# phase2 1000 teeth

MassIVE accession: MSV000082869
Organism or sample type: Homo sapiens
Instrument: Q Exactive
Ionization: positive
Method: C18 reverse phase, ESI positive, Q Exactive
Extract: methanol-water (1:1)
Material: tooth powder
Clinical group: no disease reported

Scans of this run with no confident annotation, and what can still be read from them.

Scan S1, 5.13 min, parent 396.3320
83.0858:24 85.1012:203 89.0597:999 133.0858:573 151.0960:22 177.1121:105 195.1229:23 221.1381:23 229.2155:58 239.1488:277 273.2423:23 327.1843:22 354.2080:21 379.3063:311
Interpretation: Losses from the precursor: NH3 to 379.3063. Peaks explained: 133.0858 C6H13O3+, 89.0597 C4H9O2+. [M+NH4]+ of C20H42O6; a weak lead is 2-[2-[2-[2-(2-decoxyethoxy)ethoxy]ethoxy]ethoxy]ethanol, CCCCCCCCCCOCCOCCOCCOCCOCCO or something close to it. Class: Organooxygen compounds.
Candidates for C20H42O6 [M+NH4]+, with the chance of each: 2-[2-[2-[2-(2-decoxyethoxy)ethoxy]ethoxy]ethoxy]ethanol, CCCCCCCCCCOCCOCCOCCOCCOCCO 0.51; CCCCC(C)CCCCOCCOCCOCCOCCOCCO 0.06; CCCCCCC(C)CCOCCOCCOCCOCCOCCO 0.05; CC(C)CCCCCCCOCCOCCOCCOCCOCCO 0.04; CCCCCC(C)CCCOCCOCCOCCOCCOCCO 0.04; other 0.30

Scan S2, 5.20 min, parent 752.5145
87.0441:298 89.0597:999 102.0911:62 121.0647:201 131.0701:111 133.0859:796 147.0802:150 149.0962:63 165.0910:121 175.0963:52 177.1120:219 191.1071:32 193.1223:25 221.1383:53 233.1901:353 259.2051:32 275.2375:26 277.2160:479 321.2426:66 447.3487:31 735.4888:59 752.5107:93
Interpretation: Fragment formulas: 277.2160 C18H29O2+, 233.1901 C16H25O+, 177.1120 C8H17O4+, 133.0859 C6H13O3+, 89.0597 C4H9O2+, 87.0441 C4H7O2+. Tentatively CC(C)(C)CC(C)(C)c1ccc(OCCOCCOCCOCCOCCOCCOCCOCCOCCOCCOCCOCCO)cc1 (C38H70O13, [M+NH4]+). Class: Benzene and substituted derivatives.
Candidates for C38H70O13 [M+NH4]+, with the chance of each: CC(C)(C)CC(C)(C)c1ccc(OCCOCCOCCOCCOCCOCCOCCOCCOCCOCCOCCOCCO)cc1 0.59; CCCCCCCCc1ccc(OCCOCCOCCOCCOCCOCCOCCOCCOCCOCCOCCOCCO)cc1 0.08; other 0.33

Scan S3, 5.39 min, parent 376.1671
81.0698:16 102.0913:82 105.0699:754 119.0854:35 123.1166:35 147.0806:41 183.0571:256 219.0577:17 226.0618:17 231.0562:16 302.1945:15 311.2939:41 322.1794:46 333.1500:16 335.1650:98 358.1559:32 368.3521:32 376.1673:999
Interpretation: Main product ions: 183.0571 C10H12ClO+, 105.0699 C8H9+. Ion formula probably C21H27ClNO3+.

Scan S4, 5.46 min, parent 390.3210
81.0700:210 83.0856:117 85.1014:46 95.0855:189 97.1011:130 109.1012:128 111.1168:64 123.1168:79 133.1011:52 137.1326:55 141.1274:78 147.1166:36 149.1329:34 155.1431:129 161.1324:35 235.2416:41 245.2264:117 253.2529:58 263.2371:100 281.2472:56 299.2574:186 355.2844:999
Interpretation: Losses from the precursor: H2O + NH3 to 355.2844, C3H9NO2 to 299.2574. Fragment formulas: 355.2844 C21H39O4+, 299.2574 C18H35O3+, 155.1431 C10H19O+, 97.1011 C7H13+, 95.0855 C7H11+, 81.0700 C6H9+. Likely the lipid MG 18:1;O (C21H40O5, [M+NH4]+).

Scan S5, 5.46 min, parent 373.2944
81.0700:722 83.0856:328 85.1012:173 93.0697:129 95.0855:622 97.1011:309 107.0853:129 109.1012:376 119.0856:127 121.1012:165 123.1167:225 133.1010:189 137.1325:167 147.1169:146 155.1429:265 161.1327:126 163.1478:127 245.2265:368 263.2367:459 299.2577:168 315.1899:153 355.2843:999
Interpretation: Losses from the precursor: H2O to 355.2843. Tentatively the lipid MG 18:1;O (C21H40O5, [M+H]+).

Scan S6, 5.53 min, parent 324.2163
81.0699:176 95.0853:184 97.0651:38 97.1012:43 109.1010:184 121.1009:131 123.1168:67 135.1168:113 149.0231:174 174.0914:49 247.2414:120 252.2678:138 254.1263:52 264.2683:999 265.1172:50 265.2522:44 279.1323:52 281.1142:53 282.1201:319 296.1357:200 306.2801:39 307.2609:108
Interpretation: Main product ions: 149.0231 C8H5O3+, 109.1010 C8H13+, 95.0853 C7H11+, 81.0699 C6H9+. Likely formula C18H26O4 ([M+NH4]+, ion C18H30NO4+).

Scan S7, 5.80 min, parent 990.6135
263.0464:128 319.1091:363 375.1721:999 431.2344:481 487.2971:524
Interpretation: Ion formula probably C58H90NO8P2+. This ion alone may not settle the call.

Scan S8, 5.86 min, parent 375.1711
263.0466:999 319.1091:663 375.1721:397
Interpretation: Losses from the precursor: C4H8 to 319.1091. Assigned ions: 319.1091 C17H20O4P+, 263.0466 C13H12O4P+. Ion formula probably C21H28O4P+.
Candidates for C21H27O4P [M+H]+, with the chance of each: CCCCOP(=O)(OCCCC)Oc1cccc2c1Cc1ccccc1-2 (in silico) 0.11; CC(C)(C)c1ccc2c(c1)Cc1cc(C(C)(C)C)ccc1OP(=O)(O)O2 0.05; other 0.84

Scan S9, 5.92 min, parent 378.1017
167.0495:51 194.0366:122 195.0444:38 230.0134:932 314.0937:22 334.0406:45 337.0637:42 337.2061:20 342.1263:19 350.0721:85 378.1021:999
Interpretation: Fragments: 350.0721 C18H18Cl2NO2+, 334.0406 C17H14Cl2NO2+, 230.0134 C10H10Cl2NO+, 195.0444 C13H7O2+, 194.0366 C10H9ClNO+, 167.0495 C12H7O+. Ion formula probably C20H22Cl2NO2+.

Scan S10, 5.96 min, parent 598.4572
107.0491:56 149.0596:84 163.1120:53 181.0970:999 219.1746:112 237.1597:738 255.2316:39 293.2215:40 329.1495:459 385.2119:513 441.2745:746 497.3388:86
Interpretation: Fragments with one fitting formula: 163.1120 C11H15O+, 107.0491 C7H7O+. Candidate ion formulas, none certain: C36H60N3O4+ 0.29. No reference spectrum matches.

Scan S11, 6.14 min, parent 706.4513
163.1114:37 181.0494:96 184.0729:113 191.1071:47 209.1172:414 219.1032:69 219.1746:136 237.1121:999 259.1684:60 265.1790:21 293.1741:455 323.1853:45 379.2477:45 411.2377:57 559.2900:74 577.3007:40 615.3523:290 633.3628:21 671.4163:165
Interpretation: Losses from the precursor: H2O + NH3 to 671.4163. Assigned ions: 671.4163 C39H59O9+, 293.1741 C17H25O4+, 237.1121 C13H17O4+, 209.1172 C12H17O3+. Ion formula probably C39H64NO10+.

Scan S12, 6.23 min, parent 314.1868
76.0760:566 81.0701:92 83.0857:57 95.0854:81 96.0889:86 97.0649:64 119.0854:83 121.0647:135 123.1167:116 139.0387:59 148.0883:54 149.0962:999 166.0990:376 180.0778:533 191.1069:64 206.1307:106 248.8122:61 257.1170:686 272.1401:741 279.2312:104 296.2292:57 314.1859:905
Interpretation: Losses from the precursor: C3H6 to 272.1401. Fragments with one fitting formula: 149.0962 C10H13O+, 123.1167 C9H15+, 121.0647 C8H9O+, 119.0854 C9H11+, 97.0649 C6H9O+, 95.0854 C7H11+, 81.0701 C6H9+, 76.0760 C3H10NO+. Candidate ion formulas, none certain: C18H24N3O2+ 0.11. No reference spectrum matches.

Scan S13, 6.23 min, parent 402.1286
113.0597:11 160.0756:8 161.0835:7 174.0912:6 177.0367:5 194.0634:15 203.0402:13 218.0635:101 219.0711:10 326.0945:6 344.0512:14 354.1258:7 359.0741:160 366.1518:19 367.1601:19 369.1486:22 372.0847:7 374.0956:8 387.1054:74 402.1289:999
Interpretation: Losses from the precursor: HCl to 366.1518. Fragments with one fitting formula: 113.0597 C6H9O2+. Candidate ion formulas, none certain: C22H25ClNO2S+ 0.13. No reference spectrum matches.

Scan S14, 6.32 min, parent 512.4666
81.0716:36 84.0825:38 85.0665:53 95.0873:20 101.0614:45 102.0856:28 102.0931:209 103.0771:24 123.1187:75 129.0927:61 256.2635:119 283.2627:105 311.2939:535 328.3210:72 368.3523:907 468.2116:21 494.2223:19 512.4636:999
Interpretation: Candidate ion formulas, none certain: C31H62NO4+ 0.75. Under C31H62NO4+: main product ions: 368.3523 C23H46NO2+, 328.3210 C20H42NO2+, 311.2939 C20H39O2+, 283.2627 C18H35O2+, 256.2635 C16H34NO+. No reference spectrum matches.

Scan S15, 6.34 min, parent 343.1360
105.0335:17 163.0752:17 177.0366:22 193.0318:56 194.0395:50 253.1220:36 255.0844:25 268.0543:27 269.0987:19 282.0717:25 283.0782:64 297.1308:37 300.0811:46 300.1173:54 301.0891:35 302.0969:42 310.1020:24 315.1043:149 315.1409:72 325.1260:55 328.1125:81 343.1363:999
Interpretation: Losses from the precursor: H2O to 325.1260, CO to 315.1409, C2H4 to 315.1043, CH2O2 to 297.1308. Candidate ion formulas, none certain: C20H23O3S+ 0.53; C14H24NaO8+ 0.41. Under C20H23O3S+: peaks explained: 315.1409 C19H23O2S+, 315.1043 C18H19O3S+. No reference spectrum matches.
